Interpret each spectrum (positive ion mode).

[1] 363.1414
- >15%: 89.060 [C4H9O2+] / 125.000 [C2H6O4P+] / 133.086 / 169.026 [C4H10O5P+] / 363.141 [C12H28O10P+ precursor]
- <15%: 87.044 / 90.063 / 98.984 [H4O4P+] / 177.112 / 213.053 [C6H14O6P+] / 257.078 [C8H18O7P+]
[M+H]+ of C12H27O10P; best candidate, uncertain: hexaethylene glycol monophosphate, O=P(O)(O)OCCOCCOCCOCCOCCOCCO. Likely class: Organic phosphoric acids and derivatives. Confidence 0.65. Eluted at 0.7 min.
Possible structures for C12H27O10P [M+H]+ (probability): 0.65 hexaethylene glycol monophosphate, O=P(O)(O)OCCOCCOCCOCCOCCOCCO | 0.11 bis[2-[2-(2-hydroxyethoxy)ethoxy]ethyl] hydrogen phosphate, O=P(O)(OCCOCCOCCO)OCCOCCOCCO | 0.24 not listed

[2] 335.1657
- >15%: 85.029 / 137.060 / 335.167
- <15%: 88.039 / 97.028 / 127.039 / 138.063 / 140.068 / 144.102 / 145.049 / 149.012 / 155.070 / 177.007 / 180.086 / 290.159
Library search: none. No formula scored well. Low-mass fragments fit 88.039 C3H6NO2+, 85.029 C4H5O2+. Eluted at 0.8 min.

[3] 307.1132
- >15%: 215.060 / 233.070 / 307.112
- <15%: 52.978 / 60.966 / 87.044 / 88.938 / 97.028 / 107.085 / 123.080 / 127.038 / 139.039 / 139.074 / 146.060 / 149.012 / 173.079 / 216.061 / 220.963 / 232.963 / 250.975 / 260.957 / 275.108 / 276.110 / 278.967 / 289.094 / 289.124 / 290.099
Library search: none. No formula scored well. Low-mass fragments fit 107.085 C8H11+, 87.044 C4H7O2+. Eluted at 0.8 min.

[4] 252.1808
- >15%: 81.070 [C6H9+] / 83.050 [C5H7O+] / 85.028 [C4H5O2+] / 87.044 [C4H7O2+] / 88.076 / 89.060 [C4H9O2+] / 101.060 [C5H9O2+] / 103.039 [C4H7O3+] / 104.107 / 127.075 [C7H11O2+] / 129.055 [C6H9O3+] / 133.086 / 145.086 / 161.030 / 189.112 [C9H17O4+ loss of C2H9NO] / 206.117 / 207.122 [C9H19O5+ loss of C2H7N] / 252.181 [C11H26NO5+ precursor]
- <15%: 57.034 [C3H5O+] / 57.070 [C4H9+] / 59.050 [C3H7O+] / 69.034 [C4H5O+] / 73.028 [C3H5O2+] / 97.065 [C6H9O+] / 107.070 [C4H11O3+] / 109.065 [C7H9O+] / 111.080 [C7H11O+] / 131.070 [C6H11O3+] / 132.081 / 132.102 / 133.035 / 137.045 [C4H9O5+] / 151.096 [C6H15O4+] / 208.096 / 229.002 / 235.117
Best ion formula, uncertain: C11H26NO5+. This scan alone may not settle the call. Confidence 0.74. Eluted at 0.8 min.

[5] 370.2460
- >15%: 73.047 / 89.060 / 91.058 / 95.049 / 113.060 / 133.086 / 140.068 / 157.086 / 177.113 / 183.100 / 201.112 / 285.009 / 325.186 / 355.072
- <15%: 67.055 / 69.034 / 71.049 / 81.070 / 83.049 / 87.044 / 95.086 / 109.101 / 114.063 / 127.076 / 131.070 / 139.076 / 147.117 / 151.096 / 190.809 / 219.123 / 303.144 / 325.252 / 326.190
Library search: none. No formula scored well. Low-mass fragments fit 147.117 C11H15+, 109.101 C8H13+, 89.060 C4H9O2+, 87.044 C4H7O2+, 81.070 C6H9+, 67.055 C5H7+. Possible markers: 89.060 (polyethylene glycol unit). Eluted at 0.9 min.

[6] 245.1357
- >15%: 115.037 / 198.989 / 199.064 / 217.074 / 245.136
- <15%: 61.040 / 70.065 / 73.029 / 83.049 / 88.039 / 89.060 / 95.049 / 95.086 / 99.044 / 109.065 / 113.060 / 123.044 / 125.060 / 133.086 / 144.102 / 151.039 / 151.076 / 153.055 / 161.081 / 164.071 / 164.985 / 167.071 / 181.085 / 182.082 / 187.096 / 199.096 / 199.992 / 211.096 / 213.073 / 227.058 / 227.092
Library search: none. No formula scored well. Low-mass fragments fit 89.060 C4H9O2+, 70.065 C4H8N+. Possible markers: 89.060 (polyethylene glycol unit). Eluted at 0.9 min.

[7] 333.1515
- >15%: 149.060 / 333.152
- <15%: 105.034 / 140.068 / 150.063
Best ion formula, uncertain: C18H22NO5+. What was isolated is the M+1 isotope of that ion. Confidence 0.68. Eluted at 1.0 min.

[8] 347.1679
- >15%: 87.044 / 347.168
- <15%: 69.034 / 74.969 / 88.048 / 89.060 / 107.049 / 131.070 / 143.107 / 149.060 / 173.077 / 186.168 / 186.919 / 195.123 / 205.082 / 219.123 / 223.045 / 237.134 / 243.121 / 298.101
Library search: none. Tentative formulas, best first: C14H28NaO8+ (76% of fragment height). Low-mass fragments fit 89.060 C4H9O2+, 87.044 C4H7O2+. Eluted at 1.0 min.

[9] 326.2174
- >15%: 69.034 [C4H5O+] / 87.044 [C4H7O2+] / 89.060 [C4H9O2+] / 113.060 [C6H9O2+] / 133.086 / 151.097 [C6H15O4+] / 175.097 [C8H15O4+] / 263.149 [C12H23O6+ loss of C2H9NO] / 281.159 [C12H25O7+ loss of C2H7N] / 282.162
- <15%: 67.055 / 71.049 [C4H7O+] / 73.029 [C3H5O2+] / 74.097 [C4H12N+] / 90.063 / 95.049 [C6H7O+] / 97.065 [C6H9O+] / 101.060 [C5H9O2+] / 107.070 [C4H11O3+] / 114.063 / 131.070 [C6H11O3+] / 157.086 [C8H13O3+] / 176.100 / 177.112 / 195.122 / 201.112 / 219.123 / 264.153 / 326.216 [C14H32NO7+ precursor]
Best ion formula, uncertain: C14H32NO7+. This ion alone may not settle the call. Confidence 0.80. Eluted at 1.0 min.

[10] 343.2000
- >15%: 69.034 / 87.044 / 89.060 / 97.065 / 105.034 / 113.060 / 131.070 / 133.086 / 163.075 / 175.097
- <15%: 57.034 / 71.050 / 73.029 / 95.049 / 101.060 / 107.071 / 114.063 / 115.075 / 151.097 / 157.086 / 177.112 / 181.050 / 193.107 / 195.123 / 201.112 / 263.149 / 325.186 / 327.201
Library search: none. No formula scored well. Low-mass fragments fit 107.071 C4H11O3+, 89.060 C4H9O2+, 87.044 C4H7O2+. Possible markers: 89.060 (polyethylene glycol unit). Eluted at 1.3 min.

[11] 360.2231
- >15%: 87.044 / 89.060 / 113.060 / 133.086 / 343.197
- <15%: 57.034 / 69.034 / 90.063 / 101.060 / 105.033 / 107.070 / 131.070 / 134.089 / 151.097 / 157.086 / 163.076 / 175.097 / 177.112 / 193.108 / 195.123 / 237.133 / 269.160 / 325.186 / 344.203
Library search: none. No formula scored well. Precursor loses NH3 to 343.197, H2O + NH3 to 325.186. Low-mass fragments fit 107.070 C4H11O3+, 89.060 C4H9O2+, 87.044 C4H7O2+. Possible markers: 89.060 (polyethylene glycol unit). Eluted at 1.3 min.

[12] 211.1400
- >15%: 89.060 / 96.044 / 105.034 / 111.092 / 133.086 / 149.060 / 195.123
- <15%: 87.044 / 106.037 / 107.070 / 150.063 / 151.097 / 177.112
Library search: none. No formula scored well. Low-mass fragments fit 89.060 C4H9O2+, 87.044 C4H7O2+. Possible markers: 89.060 (polyethylene glycol unit). Eluted at 1.4 min.

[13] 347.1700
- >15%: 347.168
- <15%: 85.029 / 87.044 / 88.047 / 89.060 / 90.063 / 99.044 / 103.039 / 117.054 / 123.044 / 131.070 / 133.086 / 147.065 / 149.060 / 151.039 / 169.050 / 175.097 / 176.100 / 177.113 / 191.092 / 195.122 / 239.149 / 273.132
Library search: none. Tentative formulas, best first: C16H27O8+ (94% of fragment height). Top candidate: [M+H]+ of C16H26O8. Assuming C16H27O8+: fragment formulas: 273.132 C13H21O6+, 239.149 C10H23O6+, 195.122 C8H19O5+, 191.092 C8H15O5+, 175.097 C8H15O4+, 169.050 C8H9O4+, 151.039 C8H7O3+, 149.060 C9H9O2+, 147.065 C6H11O4+, 131.070 C6H11O3+, 123.044 C7H7O2+, 117.054 C5H9O3+, 103.039 C4H7O3+, 99.044 C5H7O2+, 89.060 C4H9O2+, 87.044 C4H7O2+, 85.029 C4H5O2+. Eluted at 1.4 min.

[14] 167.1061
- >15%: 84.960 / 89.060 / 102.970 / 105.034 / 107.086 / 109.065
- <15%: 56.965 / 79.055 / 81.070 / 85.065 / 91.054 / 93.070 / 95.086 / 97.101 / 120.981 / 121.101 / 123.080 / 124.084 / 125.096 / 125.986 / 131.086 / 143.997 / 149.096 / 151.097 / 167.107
C10H15O2+; most likely C10H14O2 as [M+H]+. No structure assigned. Some main peaks are unassigned, so the spectrum may be mixed. Eluted at 1.4 min.

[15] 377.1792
- >15%: 137.060 [C8H9O2+] / 377.179 [C15H30NaO9+ precursor]
- <15%: 85.028 [C4H5O2+] / 89.060 [C4H9O2+] / 133.086 / 140.047 / 155.070 [C8H11O3+] / 163.075 [C10H11O2+] / 181.086 [C10H13O3+] / 199.059 [C9H11O5+] / 205.084 / 305.157 [C12H26NaO7+ loss of C3H4O2] / 333.152 [C13H26NaO8+ loss of C2H4O]
Best ion formula, uncertain: C15H30NaO9+. This ion alone may not settle the call. Confidence 0.65. Eluted at 1.4 min.

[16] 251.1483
- >15%: 57.034 [C3H5O+] / 87.044 [C4H7O2+] / 89.060 [C4H9O2+] / 101.060 [C5H9O2+] / 121.028 [C7H5O2+] / 133.086 / 208.006 / 228.979 / 233.985 / 245.023 / 251.148 [C11H23O6+ precursor]
- <15%: 55.935 / 59.050 [C3H7O+] / 72.937 / 75.044 [C3H7O2+] / 83.049 [C5H7O+] / 90.063 / 99.044 [C5H7O2+] / 104.107 / 110.036 / 113.964 / 145.086 [C7H13O3+] / 152.964 / 163.096 [C7H15O4+ loss of C4H8O2] / 165.971 / 166.979 / 171.065 [C8H11O4+ loss of C3H12O2] / 177.112 / 183.982 / 189.995 / 198.968 / 215.972 / 227.013 / 227.971 / 229.038 / 245.982
C11H23O6+; most likely C11H22O6 as [M+H]+. No structure assigned. This scan alone may not settle the call. Confidence 0.92. Eluted at 1.4 min.

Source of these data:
Species: Homo sapiens
Instrument: Q Exactive
Material: feces
Method: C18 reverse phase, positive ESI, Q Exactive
Extract: ethanol-water (9:1)
Tags: SEED, untargeted metabolomics, fecal
